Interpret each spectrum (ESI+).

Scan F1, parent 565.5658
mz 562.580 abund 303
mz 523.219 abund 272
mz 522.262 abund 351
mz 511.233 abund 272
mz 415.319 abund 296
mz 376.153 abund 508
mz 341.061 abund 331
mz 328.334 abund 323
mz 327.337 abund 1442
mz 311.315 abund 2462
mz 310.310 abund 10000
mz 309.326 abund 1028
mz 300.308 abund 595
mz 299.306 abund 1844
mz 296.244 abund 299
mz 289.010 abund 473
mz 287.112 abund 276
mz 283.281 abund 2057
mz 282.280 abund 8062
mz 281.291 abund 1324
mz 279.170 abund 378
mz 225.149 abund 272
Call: Ion formula C36H73N2O2+; adduct and structure open. A better scan would help confirm this. RT 9.9 min.

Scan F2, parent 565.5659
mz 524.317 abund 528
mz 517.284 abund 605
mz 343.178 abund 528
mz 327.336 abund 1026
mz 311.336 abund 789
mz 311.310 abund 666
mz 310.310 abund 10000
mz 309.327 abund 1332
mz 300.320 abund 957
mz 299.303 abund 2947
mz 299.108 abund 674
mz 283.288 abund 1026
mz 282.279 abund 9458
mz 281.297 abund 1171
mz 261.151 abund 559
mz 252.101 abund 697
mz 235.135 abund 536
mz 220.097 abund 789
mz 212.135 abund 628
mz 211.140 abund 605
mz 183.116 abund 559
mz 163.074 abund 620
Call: Tentatively N-[2-(hexadecanoylamino)ethyl]octadecanamide, CCCCCCCCCCCCCCCCCC(=O)NCCNC(=O)CCCCCCCCCCCCCCC or a related isomer (C36H72N2O2, [M+H]+). Likely class: Fatty Acyls. RT 8.7 min.
Structure candidates for C36H72N2O2 [M+H]+, most likely first: N-[2-(hexadecanoylamino)ethyl]octadecanamide, CCCCCCCCCCCCCCCCCC(=O)NCCNC(=O)CCCCCCCCCCCCCCC (0.50) | something else (0.50)
Annotated peaks: 282.279 = C18H36NO+ | 299.303 = C18H39N2O+ | 310.310 = C20H40NO+ | 327.336 = C20H43N2O+

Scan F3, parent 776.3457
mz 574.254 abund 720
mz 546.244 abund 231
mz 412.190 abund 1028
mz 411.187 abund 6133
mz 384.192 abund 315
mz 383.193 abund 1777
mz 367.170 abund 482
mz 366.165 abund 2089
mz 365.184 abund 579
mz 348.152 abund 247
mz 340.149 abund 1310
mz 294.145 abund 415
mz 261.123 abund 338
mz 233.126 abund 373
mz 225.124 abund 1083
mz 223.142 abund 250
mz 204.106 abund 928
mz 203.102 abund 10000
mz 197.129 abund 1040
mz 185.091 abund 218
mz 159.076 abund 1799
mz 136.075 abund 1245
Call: Ion C35H50N7O13+, likely [M+H]+ of C35H49N7O13; structure open. Likely class: Polypeptides. A better scan would help confirm this. RT 7.4 min.
Annotated peaks: 136.075 = C8H10NO+ | 159.076 = C6H11N2O3+ | 294.145 = C15H16N7+ | 365.184 = C22H25N2O3+ | 411.187 = C18H27N4O7+

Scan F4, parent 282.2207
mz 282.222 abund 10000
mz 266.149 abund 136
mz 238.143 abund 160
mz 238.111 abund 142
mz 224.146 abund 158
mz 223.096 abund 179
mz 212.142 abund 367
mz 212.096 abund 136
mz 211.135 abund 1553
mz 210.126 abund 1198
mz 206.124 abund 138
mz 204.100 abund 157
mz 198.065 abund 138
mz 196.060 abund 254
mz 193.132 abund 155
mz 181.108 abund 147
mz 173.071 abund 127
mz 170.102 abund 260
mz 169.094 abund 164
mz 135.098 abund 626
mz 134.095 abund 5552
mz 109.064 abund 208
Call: Ranked ion formulas (unconfirmed): C20H28N+ (score 0.83, explains 43%). Top candidate: [M+H]+ of C20H27N. Under C20H28N+: main product ions: 212.142 C15H18N+, 210.126 C15H16N+, 134.095 C9H12N+. RT 9.8 min.

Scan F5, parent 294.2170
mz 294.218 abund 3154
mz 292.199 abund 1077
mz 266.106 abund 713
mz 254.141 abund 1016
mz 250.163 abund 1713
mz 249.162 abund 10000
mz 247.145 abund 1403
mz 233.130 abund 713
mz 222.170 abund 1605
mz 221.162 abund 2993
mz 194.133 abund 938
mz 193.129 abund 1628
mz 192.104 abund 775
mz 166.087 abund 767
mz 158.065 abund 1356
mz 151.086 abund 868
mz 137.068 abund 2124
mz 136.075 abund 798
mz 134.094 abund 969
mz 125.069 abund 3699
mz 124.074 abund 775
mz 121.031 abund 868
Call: Tentative composition C16H28N3O2+. A better scan would help confirm this. Some main peaks are unassigned, so the spectrum may be mixed. RT 9.5 min.

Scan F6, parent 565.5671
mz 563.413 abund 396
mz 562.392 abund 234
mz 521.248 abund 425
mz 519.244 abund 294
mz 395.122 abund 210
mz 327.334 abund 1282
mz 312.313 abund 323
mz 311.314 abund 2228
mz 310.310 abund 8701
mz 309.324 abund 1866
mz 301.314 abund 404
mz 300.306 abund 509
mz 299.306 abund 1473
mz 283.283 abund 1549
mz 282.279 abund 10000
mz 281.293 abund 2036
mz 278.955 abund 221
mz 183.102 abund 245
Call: [M+H]+ of C36H72N2O2; probably N-[2-(hexadecanoylamino)ethyl]octadecanamide, CCCCCCCCCCCCCCCCCC(=O)NCCNC(=O)CCCCCCCCCCCCCCC or a near isomer. Likely class: Fatty Acyls. A better scan would help confirm this. RT 9.3 min.
Structure candidates for C36H72N2O2 [M+H]+, most likely first: N-[2-(hexadecanoylamino)ethyl]octadecanamide, CCCCCCCCCCCCCCCCCC(=O)NCCNC(=O)CCCCCCCCCCCCCCC (0.74) | something else (0.26)
Annotated peaks: 281.293 = C18H37N2+ | 282.279 = C18H36NO+ | 309.324 = C20H41N2+ | 310.310 = C20H40NO+

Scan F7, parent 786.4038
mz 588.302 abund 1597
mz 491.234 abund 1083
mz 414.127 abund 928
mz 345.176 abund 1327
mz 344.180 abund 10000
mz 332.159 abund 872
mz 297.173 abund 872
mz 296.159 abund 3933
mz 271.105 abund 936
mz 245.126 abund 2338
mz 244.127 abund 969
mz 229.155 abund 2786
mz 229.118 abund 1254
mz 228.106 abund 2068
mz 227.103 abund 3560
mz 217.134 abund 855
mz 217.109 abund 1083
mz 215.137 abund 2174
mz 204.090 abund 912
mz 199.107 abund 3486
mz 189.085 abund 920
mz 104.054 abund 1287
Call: Ion C38H56N7O11+, likely [M+H]+ of C38H55N7O11; structure open. A better scan would help confirm this. RT 6.0 min.
Annotated peaks: 189.085 = C7H13N2O4+ | 199.107 = C9H15N2O3+ | 217.109 = C13H15NO2+• | 227.103 = C11H11N6+ | 228.106 = C7H18NO7+ | 244.127 = C10H18N3O4+ | 245.126 = C12H15N5O+• | 296.159 = C14H22N3O4+ | 332.159 = C17H22N3O4+ | 345.176 = C14H25N4O6+

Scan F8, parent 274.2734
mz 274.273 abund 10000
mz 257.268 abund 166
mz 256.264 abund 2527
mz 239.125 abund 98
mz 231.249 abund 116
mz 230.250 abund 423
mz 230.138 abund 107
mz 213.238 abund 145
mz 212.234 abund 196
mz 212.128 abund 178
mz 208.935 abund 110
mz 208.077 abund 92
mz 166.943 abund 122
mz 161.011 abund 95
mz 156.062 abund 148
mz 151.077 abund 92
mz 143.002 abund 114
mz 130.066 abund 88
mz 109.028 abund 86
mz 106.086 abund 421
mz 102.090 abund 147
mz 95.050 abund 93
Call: Ion formula C16H36NO2+; adduct and structure open. A better scan would help confirm this. RT 6.1 min.

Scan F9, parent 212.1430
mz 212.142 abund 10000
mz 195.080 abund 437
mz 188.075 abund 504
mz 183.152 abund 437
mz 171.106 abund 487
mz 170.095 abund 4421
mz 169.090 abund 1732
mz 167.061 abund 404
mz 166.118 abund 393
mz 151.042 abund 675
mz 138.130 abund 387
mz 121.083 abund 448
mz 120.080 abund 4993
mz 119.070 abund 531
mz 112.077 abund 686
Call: Ion C15H18N+, likely [M+H]+ of C15H17N; structure open. Likely class: Benzene and substituted derivatives. A better scan would help confirm this. RT 8.8 min.
Structure candidates for C15H17N [M+H]+, most likely first: N-phenyl-4-propan-2-ylaniline, CC(C)c1ccc(Nc2ccccc2)cc1 (0.48) | something else (0.52)
Annotated peaks: 120.080 = C8H10N+ | 170.095 = C12H12N+ | 212.142 = precursor

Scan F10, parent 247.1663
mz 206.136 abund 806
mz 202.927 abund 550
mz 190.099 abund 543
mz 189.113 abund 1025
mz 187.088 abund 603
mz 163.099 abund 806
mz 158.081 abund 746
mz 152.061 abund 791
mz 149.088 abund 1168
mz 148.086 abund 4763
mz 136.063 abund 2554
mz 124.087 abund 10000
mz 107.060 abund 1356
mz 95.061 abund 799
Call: Ion formula C12H19N6+; adduct and structure open. A better scan would help confirm this. RT 9.8 min.
Annotated peaks: 95.061 = C5H7N2+ | 107.060 = C6H7N2+ | 124.087 = C6H10N3+ | 148.086 = C8H10N3+ | 189.113 = C10H13N4+

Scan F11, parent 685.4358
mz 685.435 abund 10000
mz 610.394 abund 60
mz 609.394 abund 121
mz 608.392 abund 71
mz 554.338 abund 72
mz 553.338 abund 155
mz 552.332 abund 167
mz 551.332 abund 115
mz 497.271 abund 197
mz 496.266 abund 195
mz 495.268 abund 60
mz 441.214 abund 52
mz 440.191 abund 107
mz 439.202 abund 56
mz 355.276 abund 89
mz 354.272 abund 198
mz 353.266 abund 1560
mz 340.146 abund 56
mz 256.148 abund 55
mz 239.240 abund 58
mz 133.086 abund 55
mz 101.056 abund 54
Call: Tentative composition C42H63NaO4P+. Another ion of the same compound would help confirm this. RT 9.9 min.

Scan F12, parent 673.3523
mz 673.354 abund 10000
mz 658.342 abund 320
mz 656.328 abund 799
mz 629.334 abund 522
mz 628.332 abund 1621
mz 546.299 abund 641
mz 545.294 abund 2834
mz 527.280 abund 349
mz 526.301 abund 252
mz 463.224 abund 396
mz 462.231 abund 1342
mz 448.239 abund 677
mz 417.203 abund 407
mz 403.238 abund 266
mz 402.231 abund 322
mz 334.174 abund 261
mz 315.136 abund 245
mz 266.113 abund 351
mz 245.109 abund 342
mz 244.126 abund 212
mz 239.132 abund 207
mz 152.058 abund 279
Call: Ion C31H50N6NaO9+, likely [M+Na]+ of C31H50N6O9; structure open. RT 6.9 min.
Annotated peaks: 244.126 = C8H19N3NaO4+ | 463.224 = C19H32N6NaO6+ | 673.354 = precursor

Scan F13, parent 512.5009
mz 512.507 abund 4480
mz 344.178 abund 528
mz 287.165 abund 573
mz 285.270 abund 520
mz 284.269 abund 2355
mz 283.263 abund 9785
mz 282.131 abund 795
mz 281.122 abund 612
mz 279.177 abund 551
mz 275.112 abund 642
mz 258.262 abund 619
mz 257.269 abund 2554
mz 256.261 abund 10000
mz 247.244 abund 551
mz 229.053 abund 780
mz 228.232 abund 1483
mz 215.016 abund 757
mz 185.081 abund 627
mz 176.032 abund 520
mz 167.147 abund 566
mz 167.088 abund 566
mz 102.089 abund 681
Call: Tentative composition C32H66NO3+. A better scan would help confirm this. RT 9.3 min.

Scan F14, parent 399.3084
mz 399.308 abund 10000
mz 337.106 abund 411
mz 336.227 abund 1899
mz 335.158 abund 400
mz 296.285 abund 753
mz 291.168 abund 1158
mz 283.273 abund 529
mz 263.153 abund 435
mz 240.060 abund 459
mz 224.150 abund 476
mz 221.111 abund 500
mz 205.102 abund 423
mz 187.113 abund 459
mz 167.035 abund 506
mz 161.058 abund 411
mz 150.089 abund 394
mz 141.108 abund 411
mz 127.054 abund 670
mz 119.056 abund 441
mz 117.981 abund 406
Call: Tentative composition C21H44NaO5+. Another ion of the same compound would help confirm this. RT 9.5 min.

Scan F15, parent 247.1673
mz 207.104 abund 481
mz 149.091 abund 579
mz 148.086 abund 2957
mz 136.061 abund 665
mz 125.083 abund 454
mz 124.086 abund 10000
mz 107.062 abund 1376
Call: Tentative composition C12H19N6+. RT 9.3 min.
Annotated peaks: 124.086 = C6H10N3+ | 136.061 = C5H6N5+ | 148.086 = C8H10N3+

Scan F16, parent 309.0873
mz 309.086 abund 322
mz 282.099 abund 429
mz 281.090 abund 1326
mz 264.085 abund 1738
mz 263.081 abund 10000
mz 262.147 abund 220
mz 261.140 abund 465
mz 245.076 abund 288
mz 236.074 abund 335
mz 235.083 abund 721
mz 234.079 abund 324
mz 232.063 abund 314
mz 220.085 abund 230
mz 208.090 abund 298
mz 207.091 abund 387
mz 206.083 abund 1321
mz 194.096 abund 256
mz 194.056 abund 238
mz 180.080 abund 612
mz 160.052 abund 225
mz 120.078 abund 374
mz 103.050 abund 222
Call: [M+H]+ of C17H12N2O4, probably Flazin, O=C(O)c1cc2c([nH]c3ccccc32)c(-c2ccc(CO)o2)n1. Likely class: Harmala alkaloids. RT 6.3 min.
Structure candidates for C17H12N2O4 [M+H]+, most likely first: Flazin, O=C(O)c1cc2c([nH]c3ccccc32)c(-c2ccc(CO)o2)n1 (0.79) | something else (0.21)
Annotated peaks: 180.080 = C13H10N+ | 206.083 = C14H10N2+• | 263.081 = C16H11N2O2+ | 281.090 = C16H13N2O3+

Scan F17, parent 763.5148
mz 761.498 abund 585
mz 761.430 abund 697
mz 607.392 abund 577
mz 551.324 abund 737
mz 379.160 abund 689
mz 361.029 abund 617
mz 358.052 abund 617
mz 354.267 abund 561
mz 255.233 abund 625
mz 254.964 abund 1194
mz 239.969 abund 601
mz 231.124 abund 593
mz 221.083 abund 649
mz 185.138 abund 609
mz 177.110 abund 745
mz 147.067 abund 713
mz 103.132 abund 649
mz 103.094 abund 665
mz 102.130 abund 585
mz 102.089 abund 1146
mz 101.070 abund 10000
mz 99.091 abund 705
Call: By mass alone: 101.070 C4H9N2O+, 99.091 C5H11N2+. RT 9.9 min.

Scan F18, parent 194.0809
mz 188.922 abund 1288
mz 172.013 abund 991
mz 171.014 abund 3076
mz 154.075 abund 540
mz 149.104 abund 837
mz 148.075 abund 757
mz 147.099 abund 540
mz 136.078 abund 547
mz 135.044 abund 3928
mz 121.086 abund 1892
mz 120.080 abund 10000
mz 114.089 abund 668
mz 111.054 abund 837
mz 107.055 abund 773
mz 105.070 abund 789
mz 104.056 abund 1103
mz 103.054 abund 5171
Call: [M+H]+ of C10H11NO3; best candidate, uncertain: N-Formyl-phenylalanine, O=CNC(Cc1ccccc1)C(=O)O. A better scan would help confirm this. RT 6.0 min.
Structure candidates for C10H11NO3 [M+H]+, most likely first: N-Formyl-phenylalanine, O=CNC(Cc1ccccc1)C(=O)O (0.63) | (2-formamido-1-phenylethyl) formate, O=CNCC(OC=O)c1ccccc1 (0.03) | something else (0.34)
Annotated peaks: 103.054 = C8H7+ | 105.070 = C8H9+ | 120.080 = C8H10N+ | 135.044 = C8H7O2+ | 148.075 = C9H10NO+

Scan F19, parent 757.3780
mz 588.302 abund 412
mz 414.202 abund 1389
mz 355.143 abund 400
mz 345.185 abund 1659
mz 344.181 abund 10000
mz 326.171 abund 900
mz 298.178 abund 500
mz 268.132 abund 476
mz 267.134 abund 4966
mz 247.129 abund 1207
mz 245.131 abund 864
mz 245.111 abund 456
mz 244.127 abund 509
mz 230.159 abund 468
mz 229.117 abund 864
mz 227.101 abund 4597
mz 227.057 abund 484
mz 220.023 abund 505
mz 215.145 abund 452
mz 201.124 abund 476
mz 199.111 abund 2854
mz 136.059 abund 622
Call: Tentative composition C37H53N6O11+. RT 6.9 min.
Annotated peaks: 136.059 = C4H10NO4+ | 199.111 = C14H15O+ | 220.023 = C10H6NO5+ | 227.101 = C10H15N2O4+ | 229.117 = C10H17N2O4+ | 245.131 = C19H17+ | 268.132 = C17H18NO2+ | 344.181 = C15H26N3O6+

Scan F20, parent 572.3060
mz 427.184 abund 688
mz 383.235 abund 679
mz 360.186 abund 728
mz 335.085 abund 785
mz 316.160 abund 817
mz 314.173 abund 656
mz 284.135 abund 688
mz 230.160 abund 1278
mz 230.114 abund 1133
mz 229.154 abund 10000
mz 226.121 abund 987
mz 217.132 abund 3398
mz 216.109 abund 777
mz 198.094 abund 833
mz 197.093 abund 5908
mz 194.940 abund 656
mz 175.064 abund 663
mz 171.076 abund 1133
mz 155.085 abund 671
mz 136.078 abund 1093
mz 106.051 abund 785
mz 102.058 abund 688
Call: Ion C29H42N5O7+, likely [M+H]+ of C29H41N5O7; structure open. RT 5.9 min.
Annotated peaks: 155.085 = C12H11+ | 171.076 = C7H11N2O3+ | 197.093 = C12H11N3+• | 216.109 = C7H14N5O3+ | 217.132 = C13H17N2O+ | 226.121 = C15H16NO+ | 229.154 = C11H21N2O3+ | 284.135 = C11H18N5O4+ | 314.173 = C19H24NO3+ | 316.160 = C12H22N5O5+ | 335.085 = C15H15N2O7+ | 360.186 = C14H26N5O6+ | 427.184 = C23H27N2O6+

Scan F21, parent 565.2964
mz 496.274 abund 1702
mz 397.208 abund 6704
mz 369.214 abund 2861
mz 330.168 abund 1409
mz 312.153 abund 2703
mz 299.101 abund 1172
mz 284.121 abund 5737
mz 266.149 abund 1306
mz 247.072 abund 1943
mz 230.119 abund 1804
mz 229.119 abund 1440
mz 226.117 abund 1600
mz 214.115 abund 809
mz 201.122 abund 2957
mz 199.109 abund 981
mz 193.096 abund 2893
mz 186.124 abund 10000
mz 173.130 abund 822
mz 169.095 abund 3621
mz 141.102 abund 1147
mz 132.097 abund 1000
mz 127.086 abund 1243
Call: By mass alone: 141.102 C7H13N2O+, 127.086 C6H11N2O+. RT 7.3 min.

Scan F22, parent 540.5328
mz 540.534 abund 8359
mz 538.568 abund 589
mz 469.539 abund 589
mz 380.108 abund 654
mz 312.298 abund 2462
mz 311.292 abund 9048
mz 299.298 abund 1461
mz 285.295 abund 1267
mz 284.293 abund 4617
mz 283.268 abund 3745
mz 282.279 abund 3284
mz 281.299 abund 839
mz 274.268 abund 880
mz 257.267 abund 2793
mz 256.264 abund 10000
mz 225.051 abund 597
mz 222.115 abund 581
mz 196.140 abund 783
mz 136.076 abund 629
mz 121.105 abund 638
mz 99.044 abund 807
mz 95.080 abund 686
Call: Tentative composition C34H70NO3+. A better scan would help confirm this. RT 9.7 min.

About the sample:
Acquired on: maXis
Preparation in this study: Supernatant freeze-dried, extracted with methanol-water (4:1); UPLC C18 Kinetex 1.7 um 50x2.1 mm, maXis Q-TOF, ESI positive.
Time: day 8
Extract: methanol-water (4:1)
Medium: BHI broth, anaerobic
Run type: medium control
Dataset: C.acnes and S.aureus BHI coculture
MassIVE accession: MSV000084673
